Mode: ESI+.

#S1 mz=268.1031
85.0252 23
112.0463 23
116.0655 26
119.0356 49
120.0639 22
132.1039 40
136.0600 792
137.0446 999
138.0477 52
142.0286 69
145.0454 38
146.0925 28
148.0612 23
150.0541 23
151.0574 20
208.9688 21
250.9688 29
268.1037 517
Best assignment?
[M+H]+ of C10H13N5O4, probably Adenosine, Nc1ncnc2c1ncn2C1OC(CO)C(O)C1O. Elutes at 28 s.
Peak assignments: 268.1037 = precursor; 137.0446 = C5H5N4O+
Ranked candidates for C10H13N5O4 [M+H]+: Adenosine, Nc1ncnc2c1ncn2C1OC(CO)C(O)C1O 76%; not listed 24%

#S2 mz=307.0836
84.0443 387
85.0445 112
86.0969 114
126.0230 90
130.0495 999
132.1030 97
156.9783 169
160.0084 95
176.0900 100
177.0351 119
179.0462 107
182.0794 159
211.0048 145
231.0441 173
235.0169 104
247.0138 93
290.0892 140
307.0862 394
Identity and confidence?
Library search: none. Formula: undetermined. Small ions: 86.0969 C5H12N+, 84.0443 C4H6NO+. Elutes at 28 s.

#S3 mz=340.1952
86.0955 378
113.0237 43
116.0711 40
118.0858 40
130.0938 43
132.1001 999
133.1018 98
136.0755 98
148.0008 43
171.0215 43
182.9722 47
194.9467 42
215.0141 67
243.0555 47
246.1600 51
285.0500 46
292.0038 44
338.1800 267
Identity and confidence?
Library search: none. Tentative formulas, best first: C14H30NO8+ (64% of fragment height). Small ions: 86.0955 C5H12N+. Elutes at 28 s.

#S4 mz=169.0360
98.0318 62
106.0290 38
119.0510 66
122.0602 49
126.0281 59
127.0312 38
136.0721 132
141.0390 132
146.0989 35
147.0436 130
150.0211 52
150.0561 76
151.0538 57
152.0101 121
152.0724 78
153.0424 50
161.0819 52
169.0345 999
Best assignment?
The ion is C5H5N4O3+. This scan alone may not settle the call. Elutes at 29 s.

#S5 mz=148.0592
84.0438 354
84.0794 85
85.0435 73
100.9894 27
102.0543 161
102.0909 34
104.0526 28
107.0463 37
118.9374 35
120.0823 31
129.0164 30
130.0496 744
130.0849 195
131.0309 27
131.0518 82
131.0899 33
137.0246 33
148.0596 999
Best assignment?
[M+H]+ of C5H9NO4, probably glutamic acid, NC(CCC(=O)O)C(=O)O. This scan alone may not settle the call. Elutes at 30 s.
Peak assignments: 148.0596 = precursor; 130.0496 = C5H8NO3+; 102.0543 = C4H8NO2+; 84.0438 = C4H6NO+
Ranked candidates for C5H9NO4 [M+H]+: glutamic acid, NC(CCC(=O)O)C(=O)O 75%; threo-beta-Methylaspartic acid, CC(C(=O)O)C(N)C(=O)O 4%; not listed 21%

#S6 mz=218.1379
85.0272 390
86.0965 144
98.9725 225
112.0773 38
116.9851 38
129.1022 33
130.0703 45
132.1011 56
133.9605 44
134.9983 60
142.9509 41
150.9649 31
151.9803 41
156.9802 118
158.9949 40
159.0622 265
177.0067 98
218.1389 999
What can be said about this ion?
Ion formula probably C10H20NO4+. Elutes at 30 s.

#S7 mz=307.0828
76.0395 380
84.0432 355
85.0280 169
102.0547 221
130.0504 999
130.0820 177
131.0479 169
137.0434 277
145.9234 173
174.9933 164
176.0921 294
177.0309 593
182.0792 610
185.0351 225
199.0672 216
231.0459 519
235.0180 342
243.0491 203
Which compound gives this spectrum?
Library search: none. Formula: undetermined. Small ions: 102.0547 C4H8NO2+, 85.0280 C4H5O2+, 76.0395 C2H6NO2+. Elutes at 30 s.

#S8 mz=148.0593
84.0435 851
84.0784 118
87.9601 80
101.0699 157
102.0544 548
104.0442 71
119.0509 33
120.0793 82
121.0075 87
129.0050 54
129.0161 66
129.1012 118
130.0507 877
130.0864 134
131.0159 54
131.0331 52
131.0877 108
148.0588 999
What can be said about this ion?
The ion is C5H10NO4+. This scan alone may not settle the call. Elutes at 31 s.

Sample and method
Organism: Mus musculus
MS platform: Bruker impact HD (Q-TOF)
Study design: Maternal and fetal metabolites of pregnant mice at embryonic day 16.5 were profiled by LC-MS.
Time: embryonic day 16.5
Project: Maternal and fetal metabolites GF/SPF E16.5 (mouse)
Tags: Fetomaternal, Germ-Free, Pregnancy, Microbiome
